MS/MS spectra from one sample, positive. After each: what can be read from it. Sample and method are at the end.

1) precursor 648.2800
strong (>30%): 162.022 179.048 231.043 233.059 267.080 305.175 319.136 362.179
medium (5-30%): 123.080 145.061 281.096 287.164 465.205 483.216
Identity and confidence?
Small ions: 145.061 C5H9N2O3+, 123.080 C8H11O+. Retention time: 9.5 min.

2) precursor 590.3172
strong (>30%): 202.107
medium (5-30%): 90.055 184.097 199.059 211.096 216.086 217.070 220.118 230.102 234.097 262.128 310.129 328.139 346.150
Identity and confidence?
Small ions: 90.055 C3H8NO2+. Retention time: 9.4 min.

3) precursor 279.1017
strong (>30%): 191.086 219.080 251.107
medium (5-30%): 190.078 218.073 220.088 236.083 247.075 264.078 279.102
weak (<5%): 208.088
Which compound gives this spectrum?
Ion formula C18H15O3+; adduct and structure open. Confidence 1.00. Retention time: 9.5 min.
Annotated peaks: 191.086 C15H11+ (C3H4O3 lost); 218.073 C16H10O+•; 219.080 C16H11O+ (C2H4O2 lost); 236.083 C16H12O2+•; 247.075 C17H11O2+ (CH4O lost); 279.102 C18H15O3+ (precursor)

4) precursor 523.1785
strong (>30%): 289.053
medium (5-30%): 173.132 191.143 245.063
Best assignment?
Ion C23H32NaO12+, likely [M+Na]+ of C23H32O12; structure open. This ion alone may not settle the call. Confidence 0.80. Retention time: 9.6 min.
Annotated peaks: 173.132 C13H17+; 191.143 C13H19O+; 245.063 C8H14NaO7+; 289.053 C9H14NaO9+

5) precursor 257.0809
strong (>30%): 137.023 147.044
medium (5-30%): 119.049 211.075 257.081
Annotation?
[M+H]+ of C15H12O4; probably isoliquiritigenin, O=C(C=Cc1ccc(O)cc1)c1ccc(O)cc1O or a near isomer. Likely class: Linear 1,3-diarylpropanoids. Confidence 0.87. Retention time: 9.5 min.
Annotated peaks: 119.049 C8H7O+; 137.023 C7H5O3+; 147.044 C9H7O2+; 211.075 C14H11O2+ (CH2O2 lost); 257.081 C15H13O4+ (precursor)
Possible structures for C15H12O4 [M+H]+ (probability): isoliquiritigenin, O=C(C=Cc1ccc(O)cc1)c1ccc(O)cc1O (0.30); Liquiritigenin, O=C1CC(c2ccc(O)cc2)Oc2cc(O)ccc21 (0.12); other (0.58)

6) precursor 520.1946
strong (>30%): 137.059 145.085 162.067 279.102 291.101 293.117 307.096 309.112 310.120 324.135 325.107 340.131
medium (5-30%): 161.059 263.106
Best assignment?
Mass differences fit C6H12O6 to 340.131. Small ions: 145.085 C7H13O3+, 137.059 C8H9O2+. Retention time: 9.5 min.

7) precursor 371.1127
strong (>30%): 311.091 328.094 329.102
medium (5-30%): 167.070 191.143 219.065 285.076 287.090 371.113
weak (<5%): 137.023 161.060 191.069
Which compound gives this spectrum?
Ion formula C20H19O7+; adduct and structure open. Retention time: 9.5 min.

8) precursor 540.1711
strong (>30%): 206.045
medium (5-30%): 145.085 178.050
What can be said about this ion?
Ion formula probably C24H30NO13+. Confidence 0.53. Retention time: 9.4 min.
Annotated peaks: 145.085 C7H13O3+; 178.050 C9H8NO3+; 206.045 C10H8NO4+

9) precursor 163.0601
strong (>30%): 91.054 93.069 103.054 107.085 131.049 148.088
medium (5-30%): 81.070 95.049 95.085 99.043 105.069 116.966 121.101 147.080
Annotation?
Ion formula probably C6H11O5+. Much of the strong signal is not assigned to this ion. Retention time: 9.4 min.

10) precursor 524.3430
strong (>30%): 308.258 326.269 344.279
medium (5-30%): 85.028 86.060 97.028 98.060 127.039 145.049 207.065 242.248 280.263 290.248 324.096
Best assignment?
Ion C25H50NO10+, likely [M+H]+ of C25H49NO10; structure open. Confidence 0.73. Retention time: 9.7 min.
Annotated peaks: 85.028 C4H5O2+; 86.060 C4H8NO+; 97.028 C5H5O2+; 98.060 C5H8NO+; 127.039 C6H7O3+; 145.049 C6H9O4+; 207.065 C11H11O4+; 280.263 C18H34NO+; 326.269 C19H36NO3+; 344.279 C19H38NO4+

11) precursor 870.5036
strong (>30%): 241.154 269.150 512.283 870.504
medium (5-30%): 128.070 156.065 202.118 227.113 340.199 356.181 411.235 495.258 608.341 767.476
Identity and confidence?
Small ions: 156.065 C7H10NO3+, 128.070 C6H10NO2+. Retention time: 9.5 min.

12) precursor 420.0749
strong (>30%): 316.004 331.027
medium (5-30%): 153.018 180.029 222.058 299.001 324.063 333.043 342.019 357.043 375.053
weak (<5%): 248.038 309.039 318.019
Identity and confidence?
Ion formula C19H18NO8S+; adduct and structure open. Confidence 0.97. Retention time: 9.7 min.
Annotated peaks: 153.018 C7H5O4+; 180.029 C8H6NO4+; 222.058 C11H12NO2S+; 248.038 C12H10NO3S+; 331.027 C16H11O6S+ (C3H7NO2 lost); 333.043 C16H13O6S+ (C3H5NO2 lost)

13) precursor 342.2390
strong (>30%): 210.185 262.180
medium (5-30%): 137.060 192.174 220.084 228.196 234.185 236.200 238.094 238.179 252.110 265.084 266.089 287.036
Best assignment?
Small ions: 137.060 C8H9O2+. Formula candidates: C17H32N3O4+, score 0.42. Retention time: 9.4 min.

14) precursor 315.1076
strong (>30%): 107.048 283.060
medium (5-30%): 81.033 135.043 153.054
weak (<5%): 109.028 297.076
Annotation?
Ion C14H19O8+, likely [M+H]+ of C14H18O8; structure open. Confidence 0.71. Retention time: 9.3 min.
Annotated peaks: 81.033 C5H5O+; 107.048 C7H7O+; 109.028 C6H5O2+; 135.043 C8H7O2+; 153.054 C8H9O3+

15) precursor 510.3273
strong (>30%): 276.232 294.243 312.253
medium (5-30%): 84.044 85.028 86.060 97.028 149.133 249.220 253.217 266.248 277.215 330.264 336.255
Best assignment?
Ion C24H48NO10+, likely [M+H]+ of C24H47NO10; structure open. Retention time: 9.6 min.

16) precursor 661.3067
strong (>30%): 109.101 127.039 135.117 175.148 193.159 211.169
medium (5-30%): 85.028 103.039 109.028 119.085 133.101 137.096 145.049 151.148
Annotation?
Ion C31H49O15+, likely [M+H]+ of C31H48O15; structure open. Confidence 0.81. Retention time: 9.5 min.
Annotated peaks: 85.028 C4H5O2+; 103.039 C4H7O3+; 109.028 C6H5O2+; 109.101 C8H13+; 119.085 C9H11+; 127.039 C6H7O3+; 133.101 C10H13+; 135.117 C10H15+; 137.096 C9H13O+; 145.049 C6H9O4+; 151.148 C11H19+; 175.148 C13H19+; 193.159 C13H21O+; 211.169 C13H23O2+

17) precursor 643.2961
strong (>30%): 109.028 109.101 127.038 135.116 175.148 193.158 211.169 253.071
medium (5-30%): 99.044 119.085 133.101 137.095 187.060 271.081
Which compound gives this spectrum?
Ion formula probably C31H47O14+. Confidence 0.71. Retention time: 9.5 min.
Annotated peaks: 99.044 C5H7O2+; 109.028 C6H5O2+; 109.101 C8H13+; 119.085 C9H11+; 127.038 C6H7O3+; 133.101 C10H13+; 135.116 C10H15+; 137.095 C9H13O+; 175.148 C13H19+; 187.060 C8H11O5+; 193.158 C13H21O+; 211.169 C13H23O2+; 253.071 C12H13O6+

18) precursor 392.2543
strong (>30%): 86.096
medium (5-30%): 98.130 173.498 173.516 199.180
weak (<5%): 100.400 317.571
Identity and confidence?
Ion C21H34N3O4+, likely [M+H]+ of C21H33N3O4; structure open. Confidence 0.79. Retention time: 9.6 min.
Annotated peaks: 86.096 C5H12N+; 199.180 C11H23N2O+
Possible structures for C21H33N3O4 [M+H]+ (probability): Leu-Ile-Phe, CCC(C)C(NC(=O)C(N)CC(C)C)C(=O)NC(Cc1ccccc1)C(=O)O (0.09); Ile-Ile-Phe, CCC(C)C(N)C(=O)NC(C(=O)NC(Cc1ccccc1)C(=O)O)C(C)CC (0.09); Leu-Leu-Phe, CC(C)CC(N)C(=O)NC(CC(C)C)C(=O)NC(Cc1ccccc1)C(=O)O (0.07); CNC(C(=O)NC(CC(C)C)C(=O)NC(Cc1ccccc1)C(=O)O)C(C)C (in silico) (0.05); other (0.70)

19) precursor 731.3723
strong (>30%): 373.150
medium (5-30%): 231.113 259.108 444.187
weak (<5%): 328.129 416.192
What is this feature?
Ion C34H51N8O10+, likely [M+H]+ of C34H50N8O10; structure open. Confidence 0.75. Retention time: 9.7 min.
Annotated peaks: 231.113 C13H15N2O2+; 259.108 C14H15N2O3+; 416.192 C20H26N5O5+; 444.187 C21H26N5O6+
Possible structures for C34H50N8O10 [M+H]+ (probability): CC(NC(=O)C(C)NC(=O)C(CC(N)=O)NC(=O)C(Cc1ccccc1)NC(=O)C1CCC(=O)N1)C(=O)NC(C(=O)NC(C(=O)O)C(C)C)C(C)C (in silico) (0.11); other (0.89)

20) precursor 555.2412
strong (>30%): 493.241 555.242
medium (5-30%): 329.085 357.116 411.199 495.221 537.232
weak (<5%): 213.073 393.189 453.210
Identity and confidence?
Ion C25H40NaO12+, likely [M+Na]+ of C25H40O12; structure open. Retention time: 9.7 min.

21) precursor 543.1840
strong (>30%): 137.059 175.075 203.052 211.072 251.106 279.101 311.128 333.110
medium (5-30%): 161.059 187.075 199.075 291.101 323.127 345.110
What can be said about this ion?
[M+Na]+ of C26H32O11; a weak lead is COc1cc(C2Oc3c(OC)cc(C=CCOC4OC(CO)C(O)C(O)C4O)cc3C2CO)ccc1O or something close to it. Likely class: 2-arylbenzofuran flavonoids. Confidence 0.52. Retention time: 9.5 min.
Annotated peaks: 137.059 C8H9O2+; 161.059 C10H9O2+; 175.075 C11H11O2+; 187.075 C12H11O2+; 199.075 C13H11O2+; 203.052 C6H12NaO6+; 211.072 C12H12NaO2+; 251.106 C17H15O2+; 279.101 C18H15O3+; 291.101 C19H15O3+; 311.128 C19H19O4+; 323.127 C20H19O4+
Possible structures for C26H32O11 [M+Na]+ (probability): COc1cc(C2Oc3c(OC)cc(C=CCOC4OC(CO)C(O)C(O)C4O)cc3C2CO)ccc1O (0.35); Dehydrodiconiferyl alcohol 4-O-beta-D-glucopyranoside, COc1cc(C2Oc3c(OC)cc(C=CCO)cc3C2CO)ccc1OC1OC(CO)C(O)C(O)C1O (0.08); other (0.57)

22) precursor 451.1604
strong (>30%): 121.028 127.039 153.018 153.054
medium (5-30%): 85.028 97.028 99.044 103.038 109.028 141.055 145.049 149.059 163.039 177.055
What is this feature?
Small ions: 153.054 C8H9O3+, 145.049 C6H9O4+, 127.039 C6H7O3+, 109.028 C6H5O2+, 103.038 C4H7O3+, 99.044 C5H7O2+, 97.028 C5H5O2+, 85.028 C4H5O2+. Retention time: 9.4 min.

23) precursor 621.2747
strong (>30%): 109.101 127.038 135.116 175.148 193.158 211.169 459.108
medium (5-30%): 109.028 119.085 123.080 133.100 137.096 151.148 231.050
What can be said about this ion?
Ion C28H45O15+, likely [M+H]+ of C28H44O15; structure open. Confidence 0.83. Retention time: 9.4 min.
Annotated peaks: 109.028 C6H5O2+; 109.101 C8H13+; 119.085 C9H11+; 123.080 C8H11O+; 127.038 C6H7O3+; 133.100 C10H13+; 135.116 C10H15+; 137.096 C9H13O+; 151.148 C11H19+; 175.148 C13H19+; 193.158 C13H21O+; 211.169 C13H23O2+; 231.050 C9H11O7+

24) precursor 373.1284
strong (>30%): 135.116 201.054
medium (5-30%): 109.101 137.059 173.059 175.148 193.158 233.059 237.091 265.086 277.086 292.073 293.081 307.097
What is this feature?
Ion C20H21O7+, likely [M+H]+ of C20H20O7; structure open. Confidence 0.82. Retention time: 9.7 min.
Annotated peaks: 109.101 C8H13+; 135.116 C10H15+; 137.059 C8H9O2+; 173.059 C11H9O2+; 201.054 C12H9O3+; 237.091 C16H13O2+; 277.086 C18H13O3+ (C2H8O4 lost)

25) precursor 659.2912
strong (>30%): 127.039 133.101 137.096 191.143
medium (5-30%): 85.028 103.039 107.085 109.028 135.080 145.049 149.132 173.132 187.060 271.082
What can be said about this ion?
Ion C31H47O15+, likely [M+H]+ of C31H46O15; structure open. Confidence 0.86. Retention time: 9.4 min.
Annotated peaks: 85.028 C4H5O2+; 103.039 C4H7O3+; 107.085 C8H11+; 109.028 C6H5O2+; 127.039 C6H7O3+; 133.101 C10H13+; 135.080 C9H11O+; 137.096 C9H13O+; 145.049 C6H9O4+; 149.132 C11H17+; 173.132 C13H17+; 187.060 C8H11O5+; 191.143 C13H19O+

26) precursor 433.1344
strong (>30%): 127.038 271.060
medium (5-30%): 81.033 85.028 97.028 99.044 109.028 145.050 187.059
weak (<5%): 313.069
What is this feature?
[M+H]+ of C18H24O12; probably Licoagroside B, Cc1occc(=O)c1OC1OC(COC(=O)CC(C)(O)CC(=O)O)C(O)C(O)C1O or a near isomer. Confidence 0.73. Retention time: 9.5 min.
Annotated peaks: 81.033 C5H5O+; 85.028 C4H5O2+; 97.028 C5H5O2+; 99.044 C5H7O2+; 109.028 C6H5O2+; 127.038 C6H7O3+; 145.050 C6H9O4+; 187.059 C8H11O5+; 271.060 C15H11O5+; 313.069 C17H13O6+
Possible structures for C18H24O12 [M+H]+ (probability): Licoagroside B, Cc1occc(=O)c1OC1OC(COC(=O)CC(C)(O)CC(=O)O)C(O)C(O)C1O (0.40); other (0.60)

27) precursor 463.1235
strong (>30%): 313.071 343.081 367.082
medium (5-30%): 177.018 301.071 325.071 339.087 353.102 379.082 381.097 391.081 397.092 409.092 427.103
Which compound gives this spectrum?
Ion formula C22H23O11+; adduct and structure open. Retention time: 9.3 min.

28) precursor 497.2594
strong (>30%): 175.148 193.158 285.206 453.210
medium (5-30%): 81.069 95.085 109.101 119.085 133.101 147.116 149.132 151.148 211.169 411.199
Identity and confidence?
Ion C22H41O12+, likely [M+H]+ of C22H40O12; structure open. Likely class: Fatty Acyls. Confidence 0.88. Retention time: 9.3 min.
Annotated peaks: 81.069 C6H9+; 95.085 C7H11+; 109.101 C8H13+; 119.085 C9H11+; 133.101 C10H13+; 147.116 C11H15+; 149.132 C11H17+; 151.148 C11H19+; 175.148 C13H19+; 193.158 C13H21O+; 211.169 C13H23O2+; 285.206 C16H29O4+; 411.199 C21H31O8+ (CH10O4 lost)

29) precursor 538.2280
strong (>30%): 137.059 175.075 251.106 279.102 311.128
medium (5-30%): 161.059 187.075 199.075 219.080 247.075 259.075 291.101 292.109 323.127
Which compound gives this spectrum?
[M+NH4]+ of C26H32O11; a weak lead is Dehydrodiconiferyl alcohol 4-O-beta-D-glucopyranoside, COc1cc(C2Oc3c(OC)cc(C=CCO)cc3C2CO)ccc1OC1OC(CO)C(O)C(O)C1O or something close to it. Likely class: 2-arylbenzofuran flavonoids. Confidence 0.64. Retention time: 9.5 min.
Annotated peaks: 137.059 C8H9O2+; 161.059 C10H9O2+; 175.075 C11H11O2+; 187.075 C12H11O2+; 199.075 C13H11O2+; 219.080 C16H11O+; 247.075 C17H11O2+; 251.106 C17H15O2+; 259.075 C18H11O2+; 279.102 C18H15O3+; 291.101 C19H15O3+
Possible structures for C26H32O11 [M+NH4]+ (probability): Dehydrodiconiferyl alcohol 4-O-beta-D-glucopyranoside, COc1cc(C2Oc3c(OC)cc(C=CCO)cc3C2CO)ccc1OC1OC(CO)C(O)C(O)C1O (0.64); COc1cc(C2Oc3c(OC)cc(C=CCOC4OC(CO)C(O)C(O)C4O)cc3C2CO)ccc1O (0.22); other (0.14)

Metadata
Source: Sorghum bicolor
MS platform: Orbitrap Fusion
Strain: accession PI29
Method: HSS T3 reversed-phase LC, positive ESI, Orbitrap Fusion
Material: root
Dataset: Sorghum Root Metabolomics
Tags: Sorghum, root, plant
